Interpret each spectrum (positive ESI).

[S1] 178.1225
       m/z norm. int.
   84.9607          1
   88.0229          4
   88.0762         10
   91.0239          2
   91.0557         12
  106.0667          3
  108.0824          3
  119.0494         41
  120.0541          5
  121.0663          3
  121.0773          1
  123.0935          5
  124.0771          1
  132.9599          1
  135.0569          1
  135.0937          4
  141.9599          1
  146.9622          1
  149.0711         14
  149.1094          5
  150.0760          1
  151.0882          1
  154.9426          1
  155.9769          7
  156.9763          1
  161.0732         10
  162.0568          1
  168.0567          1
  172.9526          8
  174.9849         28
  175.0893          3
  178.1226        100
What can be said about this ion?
Ion formula C11H16NO+; adduct and structure open. It comes off at 120 s.

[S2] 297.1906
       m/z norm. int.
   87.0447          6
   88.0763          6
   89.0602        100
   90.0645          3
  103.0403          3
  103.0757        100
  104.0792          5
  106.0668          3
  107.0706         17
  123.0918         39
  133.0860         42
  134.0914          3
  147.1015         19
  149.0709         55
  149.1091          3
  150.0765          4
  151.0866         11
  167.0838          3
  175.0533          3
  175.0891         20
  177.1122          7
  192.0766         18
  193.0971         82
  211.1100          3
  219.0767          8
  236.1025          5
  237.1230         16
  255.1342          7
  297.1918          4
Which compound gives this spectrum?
[M+H]+ of C13H28O7; a weak lead is hexaethylene glycol monomethyl ether, COCCOCCOCCOCCOCCOCCO or something close to it. It comes off at 121 s.
Assigned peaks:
297.1918 C13H29O7+ (precursor)
177.1122 C8H17O4+
147.1015 C7H15O3+
107.0706 C4H11O3+
103.0757 C5H11O2+
89.0602 C4H9O2+
87.0447 C4H7O2+
Ranked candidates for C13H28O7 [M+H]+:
hexaethylene glycol monomethyl ether, COCCOCCOCCOCCOCCOCCO (0.39)
not listed (0.61)

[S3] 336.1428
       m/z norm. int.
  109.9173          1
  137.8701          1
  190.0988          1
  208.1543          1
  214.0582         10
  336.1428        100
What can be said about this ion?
Best ion formula, uncertain: C16H19N5NaO2+. A better scan would help confirm this. It comes off at 121 s.
Assigned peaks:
336.1428 C16H19N5NaO2+ (precursor)
214.0582 C9H9N3NaO2+
190.0988 C10H12N3O+

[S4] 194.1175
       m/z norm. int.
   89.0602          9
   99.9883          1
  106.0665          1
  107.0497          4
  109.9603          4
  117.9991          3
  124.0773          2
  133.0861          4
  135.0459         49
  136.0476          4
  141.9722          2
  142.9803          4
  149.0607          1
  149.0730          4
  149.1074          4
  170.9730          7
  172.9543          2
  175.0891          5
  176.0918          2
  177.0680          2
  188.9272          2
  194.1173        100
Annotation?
Ion formula C11H16NO2+; adduct and structure open. A better scan would help confirm this. It comes off at 122 s.

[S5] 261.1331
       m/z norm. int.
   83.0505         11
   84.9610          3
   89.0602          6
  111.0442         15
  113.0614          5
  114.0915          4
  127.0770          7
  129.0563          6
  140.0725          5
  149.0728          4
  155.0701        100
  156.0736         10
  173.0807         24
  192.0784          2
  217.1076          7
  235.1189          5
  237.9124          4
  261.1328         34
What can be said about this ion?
Likely magnesium adduct ion: MgC12H19N3O2+. It comes off at 123 s.

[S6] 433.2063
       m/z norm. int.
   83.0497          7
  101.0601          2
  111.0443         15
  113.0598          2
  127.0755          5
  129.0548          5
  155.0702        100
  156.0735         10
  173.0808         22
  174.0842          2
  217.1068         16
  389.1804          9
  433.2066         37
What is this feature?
[M+H]+ of C20H32O10; best candidate, uncertain: 1,4,7,14,17,20-hexaoxacyclohexacosane-8,13,21,26-tetrone, O=C1CCCCC(=O)OCCOCCOC(=O)CCCCC(=O)OCCOCCO1. Likely class: Carboxylic acids and derivatives. It comes off at 124 s.
Assigned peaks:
433.2066 C20H33O10+ (precursor)
389.1804 C18H29O9+
217.1068 C10H17O5+
173.0808 C8H13O4+
129.0548 C6H9O3+
127.0755 C7H11O2+
111.0443 C6H7O2+
83.0497 C5H7O+
Ranked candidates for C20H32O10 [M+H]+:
1,4,7,14,17,20-hexaoxacyclohexacosane-8,13,21,26-tetrone, O=C1CCCCC(=O)OCCOCCOC(=O)CCCCC(=O)OCCOCCO1 (0.67)
not listed (0.33)

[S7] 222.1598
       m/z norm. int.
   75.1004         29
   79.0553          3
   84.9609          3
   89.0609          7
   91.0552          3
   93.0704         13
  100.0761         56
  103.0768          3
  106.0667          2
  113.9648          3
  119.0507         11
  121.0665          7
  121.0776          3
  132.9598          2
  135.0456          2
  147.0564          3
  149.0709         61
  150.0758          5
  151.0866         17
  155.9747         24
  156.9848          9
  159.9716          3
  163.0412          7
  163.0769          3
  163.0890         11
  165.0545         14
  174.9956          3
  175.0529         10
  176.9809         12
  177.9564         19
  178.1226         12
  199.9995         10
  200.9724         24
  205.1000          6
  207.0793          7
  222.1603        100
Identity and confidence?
Likely formula C12H19N3O ([M+H]+, ion C12H20N3O+). It comes off at 124 s.

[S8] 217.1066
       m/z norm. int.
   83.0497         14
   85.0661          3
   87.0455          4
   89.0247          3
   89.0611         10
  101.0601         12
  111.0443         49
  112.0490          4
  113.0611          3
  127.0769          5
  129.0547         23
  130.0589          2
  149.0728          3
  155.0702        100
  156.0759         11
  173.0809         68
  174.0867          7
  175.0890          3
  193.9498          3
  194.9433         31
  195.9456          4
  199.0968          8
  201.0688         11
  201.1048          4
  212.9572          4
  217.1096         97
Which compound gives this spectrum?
Tentative formulas, best first: C10H17O5+ 0.90. If right, neutral C10H16O5, [M+H]+. Assuming C10H17O5+: fragment formulas: 199.0968 C10H15O4+, 173.0809 C8H13O4+, 129.0547 C6H9O3+, 111.0443 C6H7O2+, 101.0601 C5H9O2+, 83.0497 C5H7O+. It comes off at 125 s.

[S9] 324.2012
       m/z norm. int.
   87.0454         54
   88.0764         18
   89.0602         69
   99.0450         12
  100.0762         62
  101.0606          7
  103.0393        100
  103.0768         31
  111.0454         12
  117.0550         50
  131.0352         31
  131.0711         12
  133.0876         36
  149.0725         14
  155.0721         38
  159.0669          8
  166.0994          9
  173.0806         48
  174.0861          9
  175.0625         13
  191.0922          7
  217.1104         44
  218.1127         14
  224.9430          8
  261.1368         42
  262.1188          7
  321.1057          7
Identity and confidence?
Ion formula C14H30NO7+; adduct and structure open. A better scan would help confirm this. It comes off at 127 s.
Assigned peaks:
191.0922 C8H15O5+
173.0806 C8H13O4+
131.0711 C6H11O3+
131.0352 C5H7O4+
117.0550 C5H9O3+
103.0393 C4H7O3+
101.0606 C5H9O2+
99.0450 C5H7O2+
89.0602 C4H9O2+

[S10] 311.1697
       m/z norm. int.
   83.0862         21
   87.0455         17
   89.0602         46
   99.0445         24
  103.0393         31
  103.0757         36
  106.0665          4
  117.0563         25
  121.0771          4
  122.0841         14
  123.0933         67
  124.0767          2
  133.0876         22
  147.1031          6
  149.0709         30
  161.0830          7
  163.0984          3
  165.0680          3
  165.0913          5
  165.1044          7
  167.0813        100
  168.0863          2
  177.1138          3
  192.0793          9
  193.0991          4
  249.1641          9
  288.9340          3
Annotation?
Best ion formula, uncertain: C13H27O8+. Some main peaks are unassigned, so the spectrum may be mixed. It comes off at 127 s.

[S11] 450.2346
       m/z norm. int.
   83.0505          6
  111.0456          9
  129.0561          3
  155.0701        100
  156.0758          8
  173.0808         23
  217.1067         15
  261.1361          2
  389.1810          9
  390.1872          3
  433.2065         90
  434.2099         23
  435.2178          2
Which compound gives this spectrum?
[M+NH4]+ of C20H32O10, probably 1,4,7,14,17,20-hexaoxacyclohexacosane-8,13,21,26-tetrone, O=C1CCCCC(=O)OCCOCCOC(=O)CCCCC(=O)OCCOCCO1. It comes off at 128 s.
Assigned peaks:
433.2065 C20H33O10+
389.1810 C18H29O9+
217.1067 C10H17O5+
173.0808 C8H13O4+
Ranked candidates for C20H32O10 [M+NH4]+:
1,4,7,14,17,20-hexaoxacyclohexacosane-8,13,21,26-tetrone, O=C1CCCCC(=O)OCCOCCOC(=O)CCCCC(=O)OCCOCCO1 (0.74)
not listed (0.26)

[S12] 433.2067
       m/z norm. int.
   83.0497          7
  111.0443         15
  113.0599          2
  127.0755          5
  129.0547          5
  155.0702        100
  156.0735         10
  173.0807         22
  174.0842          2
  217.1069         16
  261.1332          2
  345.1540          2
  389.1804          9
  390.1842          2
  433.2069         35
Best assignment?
[M+H]+ of C20H32O10; best candidate, uncertain: 1,4,7,14,17,20-hexaoxacyclohexacosane-8,13,21,26-tetrone, O=C1CCCCC(=O)OCCOCCOC(=O)CCCCC(=O)OCCOCCO1. It comes off at 130 s.
Assigned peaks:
433.2069 C20H33O10+ (precursor)
389.1804 C18H29O9+
217.1069 C10H17O5+
173.0807 C8H13O4+
129.0547 C6H9O3+
127.0755 C7H11O2+
111.0443 C6H7O2+
83.0497 C5H7O+
Ranked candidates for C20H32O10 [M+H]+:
1,4,7,14,17,20-hexaoxacyclohexacosane-8,13,21,26-tetrone, O=C1CCCCC(=O)OCCOCCOC(=O)CCCCC(=O)OCCOCCO1 (0.67)
not listed (0.33)

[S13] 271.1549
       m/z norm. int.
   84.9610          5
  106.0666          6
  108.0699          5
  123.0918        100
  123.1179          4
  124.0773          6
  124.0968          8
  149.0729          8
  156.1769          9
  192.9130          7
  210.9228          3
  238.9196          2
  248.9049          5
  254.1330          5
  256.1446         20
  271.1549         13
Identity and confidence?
Best ion formula, uncertain: C15H19N4O+. It comes off at 130 s.
Assigned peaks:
271.1549 C15H19N4O+ (precursor)
123.0918 C7H11N2+
Ranked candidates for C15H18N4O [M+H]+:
1,3-bis(5-amino-2-methylphenyl)urea, Cc1ccc(N)cc1NC(=O)Nc1cc(N)ccc1C (0.23)
1,3-bis(3-amino-4-methylphenyl)urea, Cc1ccc(NC(=O)Nc2ccc(C)c(N)c2)cc1N (0.07)
not listed (0.70)

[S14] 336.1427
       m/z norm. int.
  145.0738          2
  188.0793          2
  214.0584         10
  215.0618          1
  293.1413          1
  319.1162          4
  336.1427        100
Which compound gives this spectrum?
Likely formula C16H19N5O2 ([M+Na]+, ion C16H19N5NaO2+). It comes off at 133 s.
Assigned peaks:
336.1427 C16H19N5NaO2+ (precursor)
319.1162 C16H16N4NaO2+
214.0584 C9H9N3NaO2+
188.0793 C8H11N3NaO+
145.0738 C7H10N2Na+

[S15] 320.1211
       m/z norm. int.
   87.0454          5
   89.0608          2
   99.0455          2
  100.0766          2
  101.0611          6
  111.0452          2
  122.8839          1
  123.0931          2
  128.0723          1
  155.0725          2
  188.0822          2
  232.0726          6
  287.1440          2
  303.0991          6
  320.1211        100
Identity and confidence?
Ion formula C13H19N3NaO5+; adduct and structure open. A better scan would help confirm this. It comes off at 134 s.

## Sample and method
Organism or sample type: Homo sapiens
MS platform: Q Exactive
Study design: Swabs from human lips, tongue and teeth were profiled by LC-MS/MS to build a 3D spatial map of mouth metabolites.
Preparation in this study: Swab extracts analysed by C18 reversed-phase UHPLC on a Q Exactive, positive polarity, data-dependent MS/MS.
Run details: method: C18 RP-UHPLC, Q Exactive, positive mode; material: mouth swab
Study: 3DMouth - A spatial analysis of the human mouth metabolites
